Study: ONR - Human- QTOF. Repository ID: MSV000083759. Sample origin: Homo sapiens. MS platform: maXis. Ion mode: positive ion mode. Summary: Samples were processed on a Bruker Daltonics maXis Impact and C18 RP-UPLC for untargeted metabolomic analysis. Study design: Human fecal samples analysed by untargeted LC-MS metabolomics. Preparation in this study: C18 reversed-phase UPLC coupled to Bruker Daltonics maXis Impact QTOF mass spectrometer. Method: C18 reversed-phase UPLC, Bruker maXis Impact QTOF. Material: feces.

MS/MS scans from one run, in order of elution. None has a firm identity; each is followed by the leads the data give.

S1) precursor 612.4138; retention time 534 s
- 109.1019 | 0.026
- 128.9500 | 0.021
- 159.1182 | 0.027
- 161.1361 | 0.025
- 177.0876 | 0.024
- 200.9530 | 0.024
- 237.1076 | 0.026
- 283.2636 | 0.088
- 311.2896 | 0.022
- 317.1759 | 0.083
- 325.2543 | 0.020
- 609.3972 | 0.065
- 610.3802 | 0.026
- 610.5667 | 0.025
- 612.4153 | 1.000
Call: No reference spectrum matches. No formula scored well. Small ions: 159.1182 C12H15+, 109.1019 C8H13+.

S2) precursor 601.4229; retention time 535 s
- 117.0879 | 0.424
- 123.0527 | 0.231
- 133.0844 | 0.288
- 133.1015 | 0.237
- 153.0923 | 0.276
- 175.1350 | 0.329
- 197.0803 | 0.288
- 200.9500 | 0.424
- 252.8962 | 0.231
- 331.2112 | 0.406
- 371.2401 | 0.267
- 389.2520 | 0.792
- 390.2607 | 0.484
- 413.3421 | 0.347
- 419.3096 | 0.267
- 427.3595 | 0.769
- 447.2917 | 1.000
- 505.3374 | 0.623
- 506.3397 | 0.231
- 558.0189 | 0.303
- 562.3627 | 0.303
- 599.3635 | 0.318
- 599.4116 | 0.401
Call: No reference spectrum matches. No formula scored well. Small ions: 153.0923 C9H13O2+, 133.1015 C10H13+.

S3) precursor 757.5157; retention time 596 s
- 147.0015 | 0.034
- 184.0724 | 0.319 "C5H15NO4P+"
- 216.9222 | 0.045
- 284.8119 | 0.037
- 311.1429 | 0.041
- 754.5099 | 0.034
- 755.4804 | 0.039
- 757.5181 | 1.000 "C40H74N2O9P+ precursor"
Call: Tentative composition C40H74N2O9P+.
Structure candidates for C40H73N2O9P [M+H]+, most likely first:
- SM(d17:2(4E,8Z)/5-iso PGF2VI), CCCCCCCCC=CCCC=CC(O)C(COP(=O)([O-])OCC[N+](C)(C)C)NC(=O)CC=CCC1C(O)CC(O)C1C=CC(O)CCCCC, p=11%
- not listed, p=89%

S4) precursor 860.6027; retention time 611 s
- 184.0722 | 0.318 "C5H15NO4P+"
- 223.0985 | 0.052
- 284.8143 | 0.121
- 858.1787 | 0.056
- 858.6160 | 0.058
- 858.7208 | 0.060
- 860.6014 | 1.000 "C46H87NO11P+ precursor"
Call: C46H87NO11P+; most likely C46H86NO11P as [M+H]+. No structure assigned.
Structure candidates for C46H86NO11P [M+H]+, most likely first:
- CCCCCCCCCCCCCCCCCC(=O)OCC(COP(=O)([O-])OCC[N+](C)(C)C)OC(=O)CCCC=CCC1C(O)CC(O)C1C=CC(O)CCCCC, p=11%
- not listed, p=89%
